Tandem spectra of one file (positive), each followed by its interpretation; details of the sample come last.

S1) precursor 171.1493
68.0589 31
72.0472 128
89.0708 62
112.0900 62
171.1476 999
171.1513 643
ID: Ion formula C9H19N2O+; adduct and structure open. A better scan would help confirm this. Retention time: 713 s.

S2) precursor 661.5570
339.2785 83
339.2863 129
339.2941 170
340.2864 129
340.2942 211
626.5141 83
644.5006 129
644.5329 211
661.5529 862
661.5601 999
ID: Ion formula C41H74NO5+; adduct and structure open. What was isolated is the M+1 isotope of that ion. Retention time: 732 s.

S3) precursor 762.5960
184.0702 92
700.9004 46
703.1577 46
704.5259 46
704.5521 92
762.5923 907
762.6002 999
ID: Ion formula probably C42H85NO8P+. Retention time: 746 s.
Peaks: m/z 762.6002 C42H85NO8P+ (precursor); m/z 762.5923 C42H85NO8P+ (precursor); m/z 704.5521 C39H79NO7P+ loss of C3H6O; m/z 704.5259 C38H75NO8P+ loss of C4H10

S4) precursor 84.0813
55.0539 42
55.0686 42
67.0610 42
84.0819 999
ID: Ion formula probably C5H10N+. Retention time: 1055 s.

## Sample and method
Sample origin: Homo sapiens
Study design: Plasma lipidomics of women with cervical intraepithelial neoplasia grades 1 and 2/3, cervical cancer, and healthy controls. The study asks how plasma lipids change along progression from normal to precancer to cancer.
Preparation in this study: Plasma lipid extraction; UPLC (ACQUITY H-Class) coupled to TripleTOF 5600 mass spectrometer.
Material: plasma
Clinical group: cervical intraepithelial neoplasia grade 2/3
Project: Comparable plasma lipid changes in patients with high-grade cervical intraepithelial neoplasia and patients with cervical cancer
Tags: Cervical cancer, Lipid metabolism
Accession: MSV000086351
